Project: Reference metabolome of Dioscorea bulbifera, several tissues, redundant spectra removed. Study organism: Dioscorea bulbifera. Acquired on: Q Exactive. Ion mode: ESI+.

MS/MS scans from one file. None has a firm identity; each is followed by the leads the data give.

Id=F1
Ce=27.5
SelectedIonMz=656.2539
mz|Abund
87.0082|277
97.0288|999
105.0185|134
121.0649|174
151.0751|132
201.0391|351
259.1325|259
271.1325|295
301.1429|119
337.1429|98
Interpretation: Best ion formula, uncertain: C30H42NO15+.
Assigned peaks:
337.1429 C21H21O4+
301.1429 C18H21O4+
271.1325 C17H19O3+
259.1325 C16H19O3+
201.0391 C8H9O6+
151.0751 C9H11O2+
121.0649 C8H9O+
105.0185 C3H5O4+
97.0288 C5H5O2+
87.0082 C3H3O3+

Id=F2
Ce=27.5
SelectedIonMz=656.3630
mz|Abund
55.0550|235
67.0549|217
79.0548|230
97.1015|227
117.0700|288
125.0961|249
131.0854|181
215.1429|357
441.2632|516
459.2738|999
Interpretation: C33H54NO12+; most likely C33H50O12 as [M+NH4]+. No structure assigned.
Assigned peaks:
459.2738 C27H39O6+
215.1429 C15H19O+
131.0854 C10H11+
125.0961 C8H13O+
117.0700 C9H9+
97.1015 C7H13+
79.0548 C6H7+
67.0549 C5H7+
55.0550 C4H7+

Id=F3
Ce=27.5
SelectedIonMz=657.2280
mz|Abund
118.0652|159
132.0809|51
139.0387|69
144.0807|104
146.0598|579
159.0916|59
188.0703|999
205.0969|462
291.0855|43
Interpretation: Low-mass fragments fit 159.0916 C10H11N2+, 144.0807 C10H10N+, 139.0387 C7H7O3+, 132.0809 C9H10N+, 118.0652 C8H8N+. Tentative formulas, best first: C32H37N2O13+, score 0.25. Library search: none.

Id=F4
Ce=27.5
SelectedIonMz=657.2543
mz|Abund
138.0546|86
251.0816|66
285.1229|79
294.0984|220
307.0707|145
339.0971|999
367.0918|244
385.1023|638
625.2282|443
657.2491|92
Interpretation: Best ion formula, uncertain: C35H37N4O9+. Class: Tetrapyrroles and derivatives.
Assigned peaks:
657.2491 C35H37N4O9+ (precursor)
625.2282 C34H33N4O8+ loss of CH4O
385.1023 C19H17N2O7+
367.0918 C19H15N2O6+
339.0971 C18H15N2O5+
307.0707 C17H11N2O4+
285.1229 C16H17N2O3+
251.0816 C15H11N2O2+
138.0546 C7H8NO2+

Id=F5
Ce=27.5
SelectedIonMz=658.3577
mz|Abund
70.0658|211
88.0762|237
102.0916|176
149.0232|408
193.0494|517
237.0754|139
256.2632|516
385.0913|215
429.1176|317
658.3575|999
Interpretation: Tentative formulas, best first: C36H52NO10+, score 0.77. If C36H52NO10+: assigned ions: 429.1176 C22H21O9+, 385.0913 C20H17O8+, 256.2632 C16H34NO+, 237.0754 C12H13O5+, 193.0494 C10H9O4+, 149.0232 C8H5O3+, 102.0916 C5H12NO+, 88.0762 C4H10NO+, 70.0658 C4H8N+. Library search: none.

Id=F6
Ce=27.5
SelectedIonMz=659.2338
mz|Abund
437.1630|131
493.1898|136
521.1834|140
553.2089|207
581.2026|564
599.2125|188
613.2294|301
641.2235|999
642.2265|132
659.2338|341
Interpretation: Likely Cc1c(CCC(=O)O)c2cc3[nH]c(cc4nc(cc5nc(cc1[nH]2)C(=O)C5(C)CC(=O)O)C(=O)C4(C)CC(=O)O)c(C)c3CCC(=O)O (C34H34N4O10, [M+H]+). Class: Tetrapyrroles and derivatives.
Assigned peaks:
659.2338 C34H35N4O10+ (precursor)
641.2235 C34H33N4O9+ loss of H2O
613.2294 C33H33N4O8+ loss of CH2O2
599.2125 C32H31N4O8+ loss of C2H4O2
581.2026 C32H29N4O7+ loss of C2H6O3
493.1898 C31H27NO5+•
437.1630 C31H21N2O+
Chance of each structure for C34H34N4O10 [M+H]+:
0.72 Cc1c(CCC(=O)O)c2cc3[nH]c(cc4nc(cc5nc(cc1[nH]2)C(=O)C5(C)CC(=O)O)C(=O)C4(C)CC(=O)O)c(C)c3CCC(=O)O
0.28 not listed

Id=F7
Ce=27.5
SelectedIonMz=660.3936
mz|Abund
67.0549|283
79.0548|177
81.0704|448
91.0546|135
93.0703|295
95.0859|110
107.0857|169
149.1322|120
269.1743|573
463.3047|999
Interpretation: C33H58NO12+; most likely C33H54O12 as [M+NH4]+. No structure assigned.
Assigned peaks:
463.3047 C27H43O6+
269.1743 C15H25O4+
149.1322 C11H17+
107.0857 C8H11+
95.0859 C7H11+
93.0703 C7H9+
91.0546 C7H7+
81.0704 C6H9+
79.0548 C6H7+
67.0549 C5H7+

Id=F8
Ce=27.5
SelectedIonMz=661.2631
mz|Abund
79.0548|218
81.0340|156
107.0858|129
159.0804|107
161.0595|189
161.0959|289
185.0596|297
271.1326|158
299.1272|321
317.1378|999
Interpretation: Tentative formulas, best first: C37H41O11+, score 0.79. If right, neutral C37H40O11, [M+H]+. If C37H41O11+: fragment formulas: 317.1378 C18H21O5+, 299.1272 C18H19O4+, 271.1326 C17H19O3+, 185.0596 C12H9O2+, 161.0959 C11H13O+, 161.0595 C10H9O2+, 159.0804 C11H11O+, 107.0858 C8H11+, 81.0340 C5H5O+, 79.0548 C6H7+. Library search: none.

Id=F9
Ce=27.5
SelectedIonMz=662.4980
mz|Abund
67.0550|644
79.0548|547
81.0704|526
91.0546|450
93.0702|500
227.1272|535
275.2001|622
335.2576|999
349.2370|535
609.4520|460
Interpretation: Best ion formula, uncertain: C39H68NO7+.
Assigned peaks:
609.4520 C39H61O5+ loss of 2 H2O + NH3
349.2370 C21H33O4+
335.2576 C21H35O3+
275.2001 C18H27O2+
227.1272 C12H19O4+
93.0702 C7H9+
91.0546 C7H7+
81.0704 C6H9+
79.0548 C6H7+
67.0550 C5H7+

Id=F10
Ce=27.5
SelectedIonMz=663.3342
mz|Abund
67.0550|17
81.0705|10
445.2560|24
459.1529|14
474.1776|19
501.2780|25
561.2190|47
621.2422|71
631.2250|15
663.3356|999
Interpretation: Low-mass fragments fit 81.0705 C6H9+. No confident formula. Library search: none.

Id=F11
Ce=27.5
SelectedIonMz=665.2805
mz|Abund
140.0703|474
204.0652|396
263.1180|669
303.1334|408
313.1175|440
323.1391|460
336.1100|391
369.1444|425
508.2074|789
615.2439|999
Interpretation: C34H41N4O10+; most likely C34H40N4O10 as [M+H]+. No structure assigned.
Assigned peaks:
615.2439 C33H35N4O8+ loss of CH6O2
508.2074 C27H30N3O7+
369.1444 C20H21N2O5+
336.1100 C19H16N2O4+•
323.1391 C19H19N2O3+
313.1175 C17H17N2O4+
303.1334 C16H19N2O4+
263.1180 C17H15N2O+
204.0652 C11H10NO3+
140.0703 C7H10NO2+

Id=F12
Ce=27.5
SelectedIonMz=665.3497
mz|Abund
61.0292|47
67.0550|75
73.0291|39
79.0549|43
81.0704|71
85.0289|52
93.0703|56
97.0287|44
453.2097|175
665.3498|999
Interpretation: C33H54NaO12+; most likely C33H54O12 as [M+Na]+. No structure assigned.
Assigned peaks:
665.3498 C33H54NaO12+ (precursor)
97.0287 C5H5O2+
93.0703 C7H9+
85.0289 C4H5O2+
81.0704 C6H9+
79.0549 C6H7+
73.0291 C3H5O2+
67.0550 C5H7+
61.0292 C2H5O2+

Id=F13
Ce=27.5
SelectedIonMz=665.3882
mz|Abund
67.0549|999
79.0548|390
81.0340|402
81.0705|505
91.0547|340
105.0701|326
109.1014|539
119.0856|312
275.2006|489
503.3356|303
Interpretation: Best ion formula, uncertain: C36H57O11+.
Assigned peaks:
503.3356 C30H47O6+
275.2006 C18H27O2+
119.0856 C9H11+
109.1014 C8H13+
105.0701 C8H9+
91.0547 C7H7+
81.0705 C6H9+
81.0340 C5H5O+
79.0548 C6H7+
67.0549 C5H7+

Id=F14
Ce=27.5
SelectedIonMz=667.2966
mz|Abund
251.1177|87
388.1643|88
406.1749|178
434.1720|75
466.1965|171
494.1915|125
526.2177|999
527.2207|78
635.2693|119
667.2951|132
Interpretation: Mass differences fit CH4O to 635.2693. No confident formula. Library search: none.

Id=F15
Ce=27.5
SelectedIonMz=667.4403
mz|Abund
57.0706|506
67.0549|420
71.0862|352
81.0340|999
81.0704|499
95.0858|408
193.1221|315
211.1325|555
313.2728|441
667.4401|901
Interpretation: Low-mass fragments fit 95.0858 C7H11+, 81.0704 C6H9+, 81.0340 C5H5O+. No confident formula. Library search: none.

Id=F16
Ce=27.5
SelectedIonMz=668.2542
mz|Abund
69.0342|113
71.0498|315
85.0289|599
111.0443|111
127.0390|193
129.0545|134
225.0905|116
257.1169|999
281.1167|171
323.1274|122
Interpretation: Best ion formula, uncertain: C31H42NO15+.
Assigned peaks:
323.1274 C20H19O4+
281.1167 C18H17O3+
257.1169 C16H17O3+
225.0905 C15H13O2+
129.0545 C6H9O3+
127.0390 C6H7O3+
111.0443 C6H7O2+
85.0289 C4H5O2+
71.0498 C4H7O+
69.0342 C4H5O+

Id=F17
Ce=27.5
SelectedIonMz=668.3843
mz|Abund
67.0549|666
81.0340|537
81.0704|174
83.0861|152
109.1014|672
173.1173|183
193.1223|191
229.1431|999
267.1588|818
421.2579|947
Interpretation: C31H58NO14+; most likely C31H54O14 as [M+NH4]+. No structure assigned.
Assigned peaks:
267.1588 C15H23O4+
229.1431 C12H21O4+
193.1223 C12H17O2+
173.1173 C9H17O3+
109.1014 C8H13+
83.0861 C6H11+
81.0704 C6H9+
81.0340 C5H5O+
67.0549 C5H7+

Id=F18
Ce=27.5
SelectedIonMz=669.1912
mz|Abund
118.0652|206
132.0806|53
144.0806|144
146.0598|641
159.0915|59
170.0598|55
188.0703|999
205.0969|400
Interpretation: Low-mass fragments fit 159.0915 C10H11N2+, 144.0806 C10H10N+, 132.0806 C9H10N+, 118.0652 C8H8N+. Tentative formulas, best first: C32H33N2O14+, score 0.42. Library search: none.

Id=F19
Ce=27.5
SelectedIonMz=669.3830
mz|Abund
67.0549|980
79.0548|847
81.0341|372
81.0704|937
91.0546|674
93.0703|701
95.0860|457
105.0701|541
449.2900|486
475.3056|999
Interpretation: Best ion formula, uncertain: C35H57O12+.
Assigned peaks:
475.3056 C28H43O6+
449.2900 C26H41O6+
105.0701 C8H9+
95.0860 C7H11+
93.0703 C7H9+
91.0546 C7H7+
81.0704 C6H9+
81.0341 C5H5O+
79.0548 C6H7+
67.0549 C5H7+

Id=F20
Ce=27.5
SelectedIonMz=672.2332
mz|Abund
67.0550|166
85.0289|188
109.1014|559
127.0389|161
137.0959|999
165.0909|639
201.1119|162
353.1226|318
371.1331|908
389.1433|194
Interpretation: Best ion formula, uncertain: C26H42NO19+. Class: Organooxygen compounds.
Assigned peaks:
389.1433 C17H25O10+
371.1331 C17H23O9+
353.1226 C17H21O8+
201.1119 C10H17O4+
165.0909 C10H13O2+
137.0959 C9H13O+
127.0389 C6H7O3+
109.1014 C8H13+
85.0289 C4H5O2+
67.0550 C5H7+

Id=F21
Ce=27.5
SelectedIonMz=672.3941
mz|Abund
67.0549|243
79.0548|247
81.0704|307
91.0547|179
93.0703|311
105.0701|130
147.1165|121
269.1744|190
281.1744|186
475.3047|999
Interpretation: C34H58NO12+; most likely C34H54O12 as [M+NH4]+. No structure assigned.
Assigned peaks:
475.3047 C28H43O6+
281.1744 C16H25O4+
269.1744 C15H25O4+
147.1165 C11H15+
105.0701 C8H9+
93.0703 C7H9+
91.0547 C7H7+
81.0704 C6H9+
79.0548 C6H7+
67.0549 C5H7+

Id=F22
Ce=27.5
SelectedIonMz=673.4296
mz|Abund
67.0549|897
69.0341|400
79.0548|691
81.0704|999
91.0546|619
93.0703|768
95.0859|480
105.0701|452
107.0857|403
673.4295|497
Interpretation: Low-mass fragments fit 107.0857 C8H11+, 105.0701 C8H9+, 95.0859 C7H11+, 93.0703 C7H9+, 91.0546 C7H7+, 81.0704 C6H9+, 79.0548 C6H7+. No confident formula. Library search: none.

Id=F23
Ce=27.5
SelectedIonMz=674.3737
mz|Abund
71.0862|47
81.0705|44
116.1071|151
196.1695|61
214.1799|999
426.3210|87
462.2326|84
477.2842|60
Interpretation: Tentative formulas, best first: C33H56NO13+, score 0.52. If C33H56NO13+: peaks explained: 477.2842 C27H41O7+, 462.2326 C21H36NO10+, 426.3210 C24H44NO5+, 214.1799 C12H24NO2+, 196.1695 C12H22NO+, 81.0705 C6H9+, 71.0862 C5H11+. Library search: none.

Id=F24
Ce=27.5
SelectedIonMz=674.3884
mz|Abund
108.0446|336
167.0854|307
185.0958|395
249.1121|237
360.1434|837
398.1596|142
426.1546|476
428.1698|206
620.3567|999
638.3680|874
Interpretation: Best ion formula, uncertain: C37H56NO10+.
Assigned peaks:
638.3680 C37H52NO8+ loss of 2 H2O
620.3567 C37H50NO7+ loss of 3 H2O
428.1698 C23H26NO7+
398.1596 C22H24NO6+
360.1434 C19H22NO6+
249.1121 C14H17O4+
185.0958 C13H13O+
167.0854 C13H11+
108.0446 C6H6NO+

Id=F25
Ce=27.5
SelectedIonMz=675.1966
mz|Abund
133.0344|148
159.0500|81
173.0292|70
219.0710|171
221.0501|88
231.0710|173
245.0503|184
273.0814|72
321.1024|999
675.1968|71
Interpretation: Tentative formulas, best first: C36H32N2NaO10+, score 0.12. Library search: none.

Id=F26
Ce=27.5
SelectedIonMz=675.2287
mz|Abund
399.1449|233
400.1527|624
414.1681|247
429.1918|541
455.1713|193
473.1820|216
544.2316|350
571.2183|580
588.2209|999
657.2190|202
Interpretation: Mass differences fit H2O to 657.2190. Tentative formulas, best first: C34H35N4O11+, score 0.33. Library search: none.

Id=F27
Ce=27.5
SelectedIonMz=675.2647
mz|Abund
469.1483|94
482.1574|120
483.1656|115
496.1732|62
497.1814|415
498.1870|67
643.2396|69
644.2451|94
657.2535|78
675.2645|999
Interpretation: Mass differences fit H2O to 657.2535, CH4O to 643.2396. Tentative formulas, best first: C35H39N4O10+, score 0.30. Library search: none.

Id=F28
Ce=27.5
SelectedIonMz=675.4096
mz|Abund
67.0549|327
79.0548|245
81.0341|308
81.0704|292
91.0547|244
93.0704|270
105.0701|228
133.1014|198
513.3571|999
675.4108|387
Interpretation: Mass differences fit C6H10O5 to 513.3571. Low-mass fragments fit 133.1014 C10H13+, 105.0701 C8H9+, 93.0704 C7H9+, 91.0547 C7H7+, 81.0704 C6H9+, 81.0341 C5H5O+, 79.0548 C6H7+. No confident formula. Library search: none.

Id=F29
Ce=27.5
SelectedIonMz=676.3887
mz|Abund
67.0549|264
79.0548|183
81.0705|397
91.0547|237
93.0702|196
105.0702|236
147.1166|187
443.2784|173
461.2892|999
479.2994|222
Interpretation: C33H58NO13+; most likely C33H54O13 as [M+NH4]+. No structure assigned.
Assigned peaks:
479.2994 C27H43O7+
147.1166 C11H15+
105.0702 C8H9+
93.0702 C7H9+
91.0547 C7H7+
81.0705 C6H9+
79.0548 C6H7+
67.0549 C5H7+

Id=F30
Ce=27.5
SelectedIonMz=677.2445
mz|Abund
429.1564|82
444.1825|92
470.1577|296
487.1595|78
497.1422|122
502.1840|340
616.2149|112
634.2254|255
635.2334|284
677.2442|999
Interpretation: Mass differences fit C2H2O to 635.2334. No confident formula. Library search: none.

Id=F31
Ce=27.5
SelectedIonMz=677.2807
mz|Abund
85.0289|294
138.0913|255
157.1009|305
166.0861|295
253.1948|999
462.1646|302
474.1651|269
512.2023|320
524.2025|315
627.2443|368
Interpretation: Low-mass fragments fit 157.1009 C12H13+, 138.0913 C8H12NO+, 85.0289 C4H5O2+. No confident formula. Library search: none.

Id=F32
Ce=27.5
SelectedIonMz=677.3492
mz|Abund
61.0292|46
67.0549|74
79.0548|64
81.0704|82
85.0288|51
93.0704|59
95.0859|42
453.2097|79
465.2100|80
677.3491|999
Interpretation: Best ion formula, uncertain: C34H54NaO12+.
Assigned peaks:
677.3491 C34H54NaO12+ (precursor)
95.0859 C7H11+
93.0704 C7H9+
85.0288 C4H5O2+
81.0704 C6H9+
79.0548 C6H7+
67.0549 C5H7+
61.0292 C2H5O2+

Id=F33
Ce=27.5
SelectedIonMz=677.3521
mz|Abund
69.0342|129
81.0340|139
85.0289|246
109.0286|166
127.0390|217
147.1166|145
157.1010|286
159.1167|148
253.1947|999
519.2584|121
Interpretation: C36H53O12+; most likely C36H52O12 as [M+H]+. No structure assigned.
Assigned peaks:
519.2584 C28H39O9+
253.1947 C19H25+
159.1167 C12H15+
157.1010 C12H13+
147.1166 C11H15+
127.0390 C6H7O3+
109.0286 C6H5O2+
85.0289 C4H5O2+
81.0340 C5H5O+
69.0342 C4H5O+

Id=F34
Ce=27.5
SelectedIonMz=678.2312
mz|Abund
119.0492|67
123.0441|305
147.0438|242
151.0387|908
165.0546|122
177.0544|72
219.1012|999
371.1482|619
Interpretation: Low-mass fragments fit 123.0441 C7H7O2+. Tentative formulas, best first: C39H36NO10+, score 0.27. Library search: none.
